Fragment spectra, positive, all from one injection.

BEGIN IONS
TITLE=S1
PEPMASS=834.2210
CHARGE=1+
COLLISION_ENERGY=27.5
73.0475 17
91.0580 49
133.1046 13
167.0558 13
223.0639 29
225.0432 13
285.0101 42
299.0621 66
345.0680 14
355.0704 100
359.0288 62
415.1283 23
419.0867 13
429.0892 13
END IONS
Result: Reads as siloxane background ion. Elutes at 10.4 min.

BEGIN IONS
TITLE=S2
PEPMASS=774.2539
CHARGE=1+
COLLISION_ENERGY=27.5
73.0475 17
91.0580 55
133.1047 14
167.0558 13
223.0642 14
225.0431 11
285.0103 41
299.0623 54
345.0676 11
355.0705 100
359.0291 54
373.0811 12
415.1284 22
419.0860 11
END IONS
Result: Reads as siloxane background ion. Elutes at 10.5 min.

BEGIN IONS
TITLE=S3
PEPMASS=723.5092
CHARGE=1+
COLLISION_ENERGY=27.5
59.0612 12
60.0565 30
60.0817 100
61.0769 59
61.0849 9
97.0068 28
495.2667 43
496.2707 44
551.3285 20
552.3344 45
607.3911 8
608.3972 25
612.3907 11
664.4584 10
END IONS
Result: By mass alone: 61.0769 C2H9N2+, 60.0817 C3H10N+, 59.0612 C2H7N2+. Elutes at 10.6 min.

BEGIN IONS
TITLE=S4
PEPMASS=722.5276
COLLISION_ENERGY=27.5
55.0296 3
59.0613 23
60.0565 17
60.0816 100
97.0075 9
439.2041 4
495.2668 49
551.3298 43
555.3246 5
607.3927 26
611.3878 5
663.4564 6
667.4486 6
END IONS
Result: By mass alone: 60.0816 C3H10N+, 59.0613 C2H7N2+. Elutes at 10.6 min.

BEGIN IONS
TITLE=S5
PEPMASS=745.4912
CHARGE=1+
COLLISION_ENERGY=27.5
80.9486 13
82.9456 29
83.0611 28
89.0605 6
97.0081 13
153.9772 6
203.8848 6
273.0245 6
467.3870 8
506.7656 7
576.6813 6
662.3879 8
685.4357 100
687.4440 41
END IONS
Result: By mass alone: 89.0605 C4H9O2+, 83.0611 C4H7N2+. Elutes at 10.7 min.

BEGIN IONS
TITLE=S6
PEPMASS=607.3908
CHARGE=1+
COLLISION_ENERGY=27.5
55.0295 6
57.0707 4
327.0787 2
383.1413 12 C22H24O4P+
439.2042 45 C26H32O4P+
495.2669 100 C30H40O4P+
499.2618 4
551.3297 15 C34H48O4P+ (C4H8 lost)
555.3245 10
END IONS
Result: Ion C38H56O4P+, likely [M+H]+ of C38H55O4P; structure open. Elutes at 10.7 min.
Structure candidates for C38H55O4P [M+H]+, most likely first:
CC(C)(C)c1ccc(OP(=O)(Oc2ccc(C(C)(C)C)cc2C(C)(C)C)Oc2ccc(C(C)(C)C)cc2C(C)(C)C)cc1 (in silico), p=16%
(2-tert-butylphenyl) bis(2,4-ditert-butylphenyl) phosphate, CC(C)(C)c1ccc(OP(=O)(Oc2ccccc2C(C)(C)C)Oc2ccc(C(C)(C)C)cc2C(C)(C)C)c(C(C)(C)C)c1, p=4%
none of these, p=80%

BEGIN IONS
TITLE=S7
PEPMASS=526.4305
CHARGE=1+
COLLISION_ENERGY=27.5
60.0612 6
80.9485 9
89.0604 97
97.0078 18
113.0567 5
128.9539 37
133.0862 100
149.1176 11 C7H17O3+
177.1123 28
204.8577 6
313.0052 6
327.2010 14
401.9657 6
END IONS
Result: Ion C27H60NO8+, likely [M+NH4]+ of C27H56O8; structure open. Likely class: Organooxygen compounds. A better scan would help confirm this. Elutes at 10.7 min.
Structure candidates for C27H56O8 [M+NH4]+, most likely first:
CCCCCCCCCCCCCOCCOCCOCCOCCOCCOCCOCCO, p=17%
CCCCCCCCCCCC(C)OCCOCCOCCOCCOCCOCCOCCO (in silico), p=9%
none of these, p=74%

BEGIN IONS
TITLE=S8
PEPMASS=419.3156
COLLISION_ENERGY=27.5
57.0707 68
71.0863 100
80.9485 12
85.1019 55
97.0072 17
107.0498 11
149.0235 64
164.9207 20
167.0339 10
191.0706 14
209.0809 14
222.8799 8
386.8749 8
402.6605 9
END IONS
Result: Formula candidates: C26H43O4+ (52% of fragment height). The first would be C26H42O4 as [M+H]+. Under C26H43O4+: main product ions: 209.0809 C11H13O4+, 191.0706 C11H11O3+, 167.0339 C8H7O4+, 149.0235 C8H5O3+, 107.0498 C7H7O+, 85.1019 C6H13+, 71.0863 C5H11+, 57.0707 C4H9+. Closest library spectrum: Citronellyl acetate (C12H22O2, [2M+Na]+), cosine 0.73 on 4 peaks; too weak to name it. Elutes at 10.9 min.

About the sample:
Source: Homo sapiens
Acquired on: Thermo Q Exactive Orbitrap
Sample: treatment: adipogenic differentiation cocktail; method: hexane phase; reversed phase C18; positive mode; material: Adipocyte spheroids; extract: hexane phase; time: day 19; strain: TERT-hWA
Study: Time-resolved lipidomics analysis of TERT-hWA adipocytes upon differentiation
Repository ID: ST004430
